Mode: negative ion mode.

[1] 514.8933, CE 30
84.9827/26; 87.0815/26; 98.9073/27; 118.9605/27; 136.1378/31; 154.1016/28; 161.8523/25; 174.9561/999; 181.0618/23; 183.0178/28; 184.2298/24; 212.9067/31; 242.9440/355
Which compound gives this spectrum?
Reads as inorganic or metal-containing ion. Retention time: 7.6 min.

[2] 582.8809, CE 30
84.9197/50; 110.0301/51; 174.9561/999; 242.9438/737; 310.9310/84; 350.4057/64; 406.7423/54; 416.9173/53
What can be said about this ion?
Reads as inorganic or metal-containing ion. Retention time: 7.6 min.

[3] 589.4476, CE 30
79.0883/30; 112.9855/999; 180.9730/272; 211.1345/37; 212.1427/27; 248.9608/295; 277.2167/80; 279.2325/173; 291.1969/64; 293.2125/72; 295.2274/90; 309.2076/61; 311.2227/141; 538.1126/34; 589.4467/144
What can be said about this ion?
Ion formula probably C36H61O6-. This ion alone may not settle the call. Much of the strong signal is not assigned to this ion. The spectrum may be mixed. Retention time: 7.6 min.

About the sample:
Organism or sample type: Helicoverpa armigera
Instrument: Thermo Fusion Tribrid Orbitrap
Preparation in this study: Lipids extracted from whole larvae with MTBE/methanol/water (Matyash); reversed-phase UPLC, Orbitrap Fusion Tribrid, ESI positive and negative modes, MS1 120,000 resolution, data-dependent MS/MS.
Treatment: artificial diet (control)
Material: whole larvae
Method: negative mode
Time: mid response (12-24 h)
Medium: artificial diet
Study: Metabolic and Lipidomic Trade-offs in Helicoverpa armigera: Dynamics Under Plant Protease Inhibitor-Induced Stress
